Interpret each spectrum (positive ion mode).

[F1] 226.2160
226.2163 / 100 (C14H28NO+ (precursor)), 166.1589 / 29 (C11H20N+ loss of C3H8O), 100.1121 / 14 (C6H14N+), 98.0965 / 11 (C6H12N+), 208.1690 / 3, 167.1540 / 3, 142.1225 / 3 (C8H16NO+ loss of C6H12), 127.1116 / 2 (C8H15O+ loss of C6H13N), 164.1434 / 2 (C11H18N+ loss of C3H10O), 141.1273 / 2 (C9H17O+ loss of C5H11N)
Likely formula C14H27NO ([M+H]+, ion C14H28NO+). Estimated probability 0.86. Observed at 84.6 min.

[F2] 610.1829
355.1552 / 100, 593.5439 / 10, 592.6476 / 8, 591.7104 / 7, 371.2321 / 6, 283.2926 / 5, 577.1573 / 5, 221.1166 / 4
Reads as siloxane background ion. A better scan would help confirm this. Estimated probability 0.93. Observed at 84.9 min.

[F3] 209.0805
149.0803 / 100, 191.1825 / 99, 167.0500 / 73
Likely formula C11H12O4 ([M+H]+, ion C11H13O4+). Some main peaks are unassigned, so the spectrum may be mixed. Observed at 85.3 min.

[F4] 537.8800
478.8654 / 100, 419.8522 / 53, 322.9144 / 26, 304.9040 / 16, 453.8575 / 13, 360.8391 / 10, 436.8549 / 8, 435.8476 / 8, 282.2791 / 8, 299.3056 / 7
Reads as inorganic or metal-containing ion. Estimated probability 0.80. Observed at 84.5 min.

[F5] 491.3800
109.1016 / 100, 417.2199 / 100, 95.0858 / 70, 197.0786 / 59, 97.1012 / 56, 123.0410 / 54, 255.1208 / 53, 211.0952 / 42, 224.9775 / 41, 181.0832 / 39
Small ions: 109.1016 C8H13+, 97.1012 C7H13+, 95.0858 C7H11+. Observed at 85.0 min.

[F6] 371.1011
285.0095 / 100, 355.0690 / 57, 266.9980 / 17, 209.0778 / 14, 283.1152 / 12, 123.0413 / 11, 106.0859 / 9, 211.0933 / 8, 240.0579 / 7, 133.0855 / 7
Reads as siloxane background ion. Estimated probability 0.95. Observed at 85.7 min.

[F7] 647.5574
647.5574 / 100 (C39H76NaO5+ (precursor)), 591.3559 / 2, 535.2949 / 2, 341.3039 / 2 (C21H41O3+), 109.1011 / 2 (C8H13+), 111.1167 / 2 (C8H15+), 95.0853 / 1 (C7H11+), 123.1172 / 1 (C9H15+), 123.0414 / 1 (C5H8NaO2+), 97.1011 / 1 (C7H13+)
Composition C39H76NaO5+; not identified further. Class: Glycerolipids. Estimated probability 0.99. Observed at 84.1 min.

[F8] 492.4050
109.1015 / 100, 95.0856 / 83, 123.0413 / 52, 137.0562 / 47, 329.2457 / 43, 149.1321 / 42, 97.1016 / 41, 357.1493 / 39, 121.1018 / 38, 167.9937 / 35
Tentative composition C30H54NO4+. Observed at 85.5 min.

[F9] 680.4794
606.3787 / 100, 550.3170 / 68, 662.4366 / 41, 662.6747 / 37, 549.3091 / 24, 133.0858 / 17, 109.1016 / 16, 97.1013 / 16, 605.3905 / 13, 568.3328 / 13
Small ions: 109.1016 C8H13+, 97.1013 C7H13+. Observed at 84.9 min.

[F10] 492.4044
270.2433 / 100 (C16H32NO2+), 175.1122 / 77 (C12H15O+), 109.1011 / 57 (C8H13+), 265.7740 / 28, 162.9043 / 27, 102.1279 / 27 (C6H16N+), 132.1327 / 26, 348.7436 / 25, 368.4388 / 25, 104.9003 / 25
Tentative composition C30H54NO4+. Estimated probability 0.70. Observed at 84.2 min.

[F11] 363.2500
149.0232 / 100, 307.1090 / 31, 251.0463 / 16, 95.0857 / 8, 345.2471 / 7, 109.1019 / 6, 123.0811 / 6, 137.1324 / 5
Small ions: 123.0811 C8H11O+, 109.1019 C8H13+, 95.0857 C7H11+. Observed at 84.7 min.

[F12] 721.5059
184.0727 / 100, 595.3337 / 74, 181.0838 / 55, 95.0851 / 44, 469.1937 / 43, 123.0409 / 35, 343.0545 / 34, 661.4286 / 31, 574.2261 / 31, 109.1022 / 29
Small ions: 109.1022 C8H13+, 95.0851 C7H11+. Observed at 85.7 min.

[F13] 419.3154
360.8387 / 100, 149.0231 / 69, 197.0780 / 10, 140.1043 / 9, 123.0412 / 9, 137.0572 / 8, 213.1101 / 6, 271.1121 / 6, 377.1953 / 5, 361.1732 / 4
Likely formula C26H42O4 ([M+H]+, ion C26H43O4+). Observed at 85.6 min.

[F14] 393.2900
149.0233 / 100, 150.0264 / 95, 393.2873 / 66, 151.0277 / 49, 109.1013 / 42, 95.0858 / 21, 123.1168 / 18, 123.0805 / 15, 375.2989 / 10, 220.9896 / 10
Small ions: 123.1168 C9H15+, 109.1013 C8H13+, 95.0858 C7H11+. Observed at 84.9 min.

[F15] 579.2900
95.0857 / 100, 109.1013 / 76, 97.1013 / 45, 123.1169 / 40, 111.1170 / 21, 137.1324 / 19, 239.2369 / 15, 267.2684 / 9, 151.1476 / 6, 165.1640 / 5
Small ions: 165.1640 C12H21+, 151.1476 C11H19+, 137.1324 C10H17+, 123.1169 C9H15+, 111.1170 C8H15+, 109.1013 C8H13+, 97.1013 C7H13+, 95.0857 C7H11+. Ranked ion formulas (unconfirmed): C29H43N2O10+ (98% of fragment height). Observed at 85.6 min.

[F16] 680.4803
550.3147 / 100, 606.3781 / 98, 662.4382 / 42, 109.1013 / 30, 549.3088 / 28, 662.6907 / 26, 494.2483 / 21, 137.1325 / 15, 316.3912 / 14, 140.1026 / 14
Small ions: 137.1325 C10H17+, 109.1013 C8H13+. Observed at 85.9 min.

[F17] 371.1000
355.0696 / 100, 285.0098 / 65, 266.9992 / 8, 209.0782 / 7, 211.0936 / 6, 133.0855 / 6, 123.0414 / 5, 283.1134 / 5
Reads as siloxane background ion. Estimated probability 0.95. Observed at 84.6 min.

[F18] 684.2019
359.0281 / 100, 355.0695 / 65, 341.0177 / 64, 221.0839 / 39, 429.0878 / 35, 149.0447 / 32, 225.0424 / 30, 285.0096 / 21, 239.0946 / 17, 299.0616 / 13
Reads as siloxane background ion. Estimated probability 0.95. Observed at 84.0 min.

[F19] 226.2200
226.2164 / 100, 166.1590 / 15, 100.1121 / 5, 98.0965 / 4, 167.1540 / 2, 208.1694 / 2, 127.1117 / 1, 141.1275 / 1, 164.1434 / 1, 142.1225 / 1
Unknown. Observed at 85.7 min.

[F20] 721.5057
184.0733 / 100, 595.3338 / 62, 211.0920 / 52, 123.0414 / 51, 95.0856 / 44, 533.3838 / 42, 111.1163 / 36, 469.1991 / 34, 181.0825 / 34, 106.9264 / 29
Small ions: 111.1163 C8H15+, 95.0856 C7H11+. Observed at 84.5 min.

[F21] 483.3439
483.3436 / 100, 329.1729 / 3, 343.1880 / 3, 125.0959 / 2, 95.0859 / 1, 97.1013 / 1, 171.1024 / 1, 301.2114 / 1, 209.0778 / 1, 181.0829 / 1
Small ions: 171.1024 C9H15O3+, 97.1013 C7H13+, 95.0859 C7H11+. Observed at 85.0 min.

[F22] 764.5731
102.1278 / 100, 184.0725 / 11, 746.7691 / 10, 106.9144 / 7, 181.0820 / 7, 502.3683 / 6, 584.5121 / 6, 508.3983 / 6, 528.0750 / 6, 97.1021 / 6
Small ions: 102.1278 C6H16N+, 97.1021 C7H13+. Observed at 85.3 min.

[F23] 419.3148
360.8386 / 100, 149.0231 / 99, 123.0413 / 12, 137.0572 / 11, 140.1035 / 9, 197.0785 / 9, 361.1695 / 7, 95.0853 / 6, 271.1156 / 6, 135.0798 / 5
Likely formula C26H42O4 ([M+H]+, ion C26H43O4+). Observed at 84.5 min.

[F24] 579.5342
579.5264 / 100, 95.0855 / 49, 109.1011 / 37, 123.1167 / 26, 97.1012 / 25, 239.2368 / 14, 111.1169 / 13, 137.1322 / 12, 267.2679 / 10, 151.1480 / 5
Ranked ion formulas (unconfirmed): C37H71O4+ (94% of fragment height). If C37H71O4+: assigned ions: 267.2679 C18H35O+, 239.2368 C16H31O+, 151.1480 C11H19+, 137.1322 C10H17+, 123.1167 C9H15+, 111.1169 C8H15+, 109.1011 C8H13+, 97.1012 C7H13+, 95.0855 C7H11+. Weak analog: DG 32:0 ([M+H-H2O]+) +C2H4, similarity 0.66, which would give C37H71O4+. Observed at 84.0 min.

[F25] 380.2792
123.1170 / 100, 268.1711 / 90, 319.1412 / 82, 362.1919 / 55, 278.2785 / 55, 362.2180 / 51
Tentative composition C22H38NO4+. Observed at 84.2 min.

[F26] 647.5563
647.5574 / 100 (C39H76NaO5+ (precursor)), 341.3057 / 2 (C21H41O3+), 109.1018 / 1 (C8H13+), 95.0856 / 1 (C7H11+), 97.1012 / 1 (C7H13+), 591.3582 / 1, 441.2925 / 1, 535.2982 / 1, 111.1167 / 1 (C8H15+), 123.1166 / 1 (C9H15+)
Likely formula C39H76O5 ([M+Na]+, ion C39H76NaO5+). Class: Glycerolipids. Estimated probability 0.97. Observed at 85.5 min.

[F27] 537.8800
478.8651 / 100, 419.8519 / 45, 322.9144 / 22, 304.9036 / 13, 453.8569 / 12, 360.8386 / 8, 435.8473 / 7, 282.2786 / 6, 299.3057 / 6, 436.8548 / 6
Reads as inorganic or metal-containing ion. Estimated probability 0.80. Observed at 85.7 min.

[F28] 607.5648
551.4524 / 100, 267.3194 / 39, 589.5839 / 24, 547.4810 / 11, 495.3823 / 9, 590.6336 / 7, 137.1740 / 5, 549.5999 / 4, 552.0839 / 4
Composition C39H75O4+; not identified further. A better scan would help confirm this. Observed at 84.8 min.

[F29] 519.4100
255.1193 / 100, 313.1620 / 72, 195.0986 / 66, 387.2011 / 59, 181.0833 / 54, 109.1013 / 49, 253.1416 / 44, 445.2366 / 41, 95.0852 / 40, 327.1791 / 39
Small ions: 109.1013 C8H13+, 95.0852 C7H11+. Observed at 85.9 min.

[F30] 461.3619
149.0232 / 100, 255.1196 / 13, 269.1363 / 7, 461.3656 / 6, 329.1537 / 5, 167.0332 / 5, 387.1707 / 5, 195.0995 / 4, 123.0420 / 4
Ranked ion formulas (unconfirmed): C29H49O4+ (36% of fragment height). Observed at 85.4 min.

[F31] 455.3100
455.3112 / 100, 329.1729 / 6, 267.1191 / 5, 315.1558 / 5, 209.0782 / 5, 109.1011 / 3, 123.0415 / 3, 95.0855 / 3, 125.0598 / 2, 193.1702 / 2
Small ions: 109.1011 C8H13+, 95.0855 C7H11+. Observed at 84.1 min.

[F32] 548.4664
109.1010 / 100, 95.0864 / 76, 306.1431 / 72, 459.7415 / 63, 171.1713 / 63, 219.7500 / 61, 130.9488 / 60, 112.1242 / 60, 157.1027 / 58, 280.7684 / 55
Tentative composition C34H62NO4+. Observed at 84.4 min.

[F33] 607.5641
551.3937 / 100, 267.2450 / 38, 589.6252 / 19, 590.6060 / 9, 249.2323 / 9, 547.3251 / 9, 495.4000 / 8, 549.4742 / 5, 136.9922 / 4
Composition C39H75O4+; not identified further. A better scan would help confirm this. Observed at 85.8 min.

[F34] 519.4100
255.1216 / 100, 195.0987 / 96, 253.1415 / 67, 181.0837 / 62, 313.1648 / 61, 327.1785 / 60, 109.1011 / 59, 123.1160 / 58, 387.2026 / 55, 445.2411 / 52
Small ions: 109.1011 C8H13+. Observed at 84.6 min.

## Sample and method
Organism: Mus musculus; MERS coronavirus
Acquired on: LTQ Orbitrap Velos
Method: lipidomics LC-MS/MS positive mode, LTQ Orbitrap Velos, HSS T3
Dose: 5x10^4 pfu
Time: day 7
Material: lung
Treatment: icMERS-CoV MA1 infection, 5x10^4 pfu
Strain: C57BL/6J-hDPP4
Data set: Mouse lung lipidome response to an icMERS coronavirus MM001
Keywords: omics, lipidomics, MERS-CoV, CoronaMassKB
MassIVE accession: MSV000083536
